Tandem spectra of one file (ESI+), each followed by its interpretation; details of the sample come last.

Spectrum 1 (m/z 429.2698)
(427.7433,14)
(427.2458,29)
(422.7243,7)
(286.1413,7) (C17H20NO3+ (C3H17N3O3 lost))
(247.1266,7) (C10H19N2O5+ (C10H18N2O lost))
(243.1352,13)
(230.1582,12)
(229.1537,100) (C11H21N2O3+)
(215.1378,58) (C10H19N2O3+)
(213.1588,12) (C11H21N2O2+)
(201.1212,21) (C9H17N2O3+)
(187.1054,8)
(185.1636,6) (C10H21N2O+)
(185.1256,7)
(173.1284,13) (C8H17N2O2+)
(171.1073,8)
(159.0897,11)
(147.1111,7)
(136.0761,6) (C8H10NO+)
(129.1005,10)
(120.0788,15)
(86.0938,44)
Identity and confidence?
Tentative composition C20H37N4O6+. A better scan would help confirm this. RT = 152 s

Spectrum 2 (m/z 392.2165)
(392.2169,100) (precursor)
(262.1335,6) (C17H16N3+ (C3H14O5 lost))
(261.1224,15) (C14H17N2O3+ (C6H13NO2 lost))
(261.0879,11)
(243.1357,6)
(233.1268,8) (C13H17N2O2+ (C7H13NO3 lost))
(233.0970,6)
(230.1566,12)
(229.1529,59) (C11H21N2O3+ (C9H9NO2 lost))
(229.1174,11) (C10H17N2O4+ (C10H13NO lost))
(203.0827,8)
(201.1235,17) (C9H17N2O3+ (C11H13NO2 lost))
(175.0876,6)
(143.1171,6) (C7H15N2O+)
(136.0737,28)
(129.1004,7)
(127.0844,9)
(120.0774,11)
(116.0702,8) (C5H10NO2+)
(104.0514,6)
(86.0938,10)
(84.0425,6)
Identity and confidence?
C20H30N3O5+; most likely C20H29N3O5 as [M+H]+. No structure assigned. A better scan would help confirm this. RT = 153 s.
Possible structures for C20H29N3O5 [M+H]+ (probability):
Tyr-Pro-Ile, CCC(C)C(NC(=O)C1CCCN1C(=O)C(N)Cc1ccc(O)cc1)C(=O)O: 17%
Tyr-Pro-Leu, CC(C)CC(NC(=O)C1CCCN1C(=O)C(N)Cc1ccc(O)cc1)C(=O)O: 5%
Leu-Tyr-Pro, CC(C)CC(N)C(=O)NC(Cc1ccc(O)cc1)C(=O)N1CCCC1C(=O)O: 4%
Tyr-Leu-Pro, CC(C)CC(NC(=O)C(N)Cc1ccc(O)cc1)C(=O)N1CCCC1C(=O)O: 3%
Ile-Tyr-Pro, CCC(C)C(N)C(=O)NC(Cc1ccc(O)cc1)C(=O)N1CCCC1C(=O)O: 3%
not listed: 68%

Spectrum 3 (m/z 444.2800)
(444.2793,74) (precursor)
(442.6889,26)
(442.2567,52)
(355.2317,19) (C17H31N4O4+ (C3H7NO2 lost))
(327.2027,21)
(313.1859,29) (C14H25N4O4+ (C6H13NO2 lost))
(245.1862,23) (C12H25N2O3+ (C8H13N3O3 lost))
(243.1358,29)
(242.1501,84)
(229.1549,48) (C11H21N2O3+)
(228.1330,22) (C10H18N3O3+)
(215.1372,71) (C10H19N2O3+)
(203.1384,29) (C9H19N2O3+)
(200.1371,25)
(200.1038,39)
(197.1272,27) (C10H17N2O2+)
(183.0769,14)
(136.0741,36)
(131.1162,28)
(120.0793,29) (C8H10N+)
(116.0689,16)
(86.0936,100)
Identity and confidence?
Tentative composition C20H38N5O6+. RT = 153 s

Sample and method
Source: Mus musculus
Acquired on: maXis
Treatment: high-fat diet
Material: feces
Antibiotics: none
Extract: ethanol-water (9:1)
Time: 11 months
Genotype: Iga knockout
Strain: C57Bl/6
Method: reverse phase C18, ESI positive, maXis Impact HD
Health: NASH, HCC, no IgA
Dataset: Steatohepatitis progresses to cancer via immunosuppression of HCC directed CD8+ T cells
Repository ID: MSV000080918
